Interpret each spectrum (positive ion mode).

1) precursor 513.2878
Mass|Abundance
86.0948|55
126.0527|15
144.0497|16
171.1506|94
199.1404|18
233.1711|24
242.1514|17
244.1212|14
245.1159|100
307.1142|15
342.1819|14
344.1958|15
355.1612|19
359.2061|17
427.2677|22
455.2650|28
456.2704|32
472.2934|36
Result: No confident match or formula. It comes off at 2.9 min.

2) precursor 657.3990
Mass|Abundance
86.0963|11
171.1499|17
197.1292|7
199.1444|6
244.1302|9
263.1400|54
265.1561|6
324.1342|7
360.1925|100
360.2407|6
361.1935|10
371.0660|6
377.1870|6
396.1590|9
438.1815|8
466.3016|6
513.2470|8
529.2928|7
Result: Ion formula probably C34H53N6O7+. Estimated probability 0.59. It comes off at 2.9 min.
Assigned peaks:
  86.0963: C5H12N+
  171.1499: C9H19N2O+
  197.1292: C10H17N2O2+
  199.1444: C10H19N2O2+
  244.1302: C10H18N3O4+
  263.1400: C14H19N2O3+
  265.1561: C14H21N2O3+
  324.1342: C18H18N3O3+
  360.1925: C19H26N3O4+
  377.1870: C23H25N2O3+
  466.3016: C23H40N5O5+ loss of C11H13NO2
  513.2470: C25H33N6O6+ loss of C9H20O
  529.2928: C29H41N2O7+ loss of C5H12N4
Candidates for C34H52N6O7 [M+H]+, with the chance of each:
  CC(C)C(N)C(=O)NC(C(=O)NC(C(=O)N1CCCC1C(=O)N1CCCC1C(=O)NC(Cc1ccccc1)C(=O)O)C(C)C)C(C)C: 0.23
  none of these: 0.77

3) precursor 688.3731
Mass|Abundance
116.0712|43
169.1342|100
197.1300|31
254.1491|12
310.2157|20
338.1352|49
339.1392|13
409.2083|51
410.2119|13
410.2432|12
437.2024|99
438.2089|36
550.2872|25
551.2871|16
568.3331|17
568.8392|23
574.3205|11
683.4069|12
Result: Fragments with one fitting formula: 169.1342 C9H17N2O+, 116.0712 C5H10NO2+. It comes off at 3.0 min.

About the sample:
Organism: Prevotella denticola
Mass spectrometer: maXis
Preparation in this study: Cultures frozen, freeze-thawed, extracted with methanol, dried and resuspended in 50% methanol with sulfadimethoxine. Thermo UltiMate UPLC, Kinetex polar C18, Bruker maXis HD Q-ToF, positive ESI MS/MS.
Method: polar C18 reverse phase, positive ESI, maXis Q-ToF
Strain: Prevotella denticola DNF00960
Extract: methanol
Medium: fecal culture medium with bile salts
Material: bacterial culture
Time: 72 h anaerobic incubation
Title: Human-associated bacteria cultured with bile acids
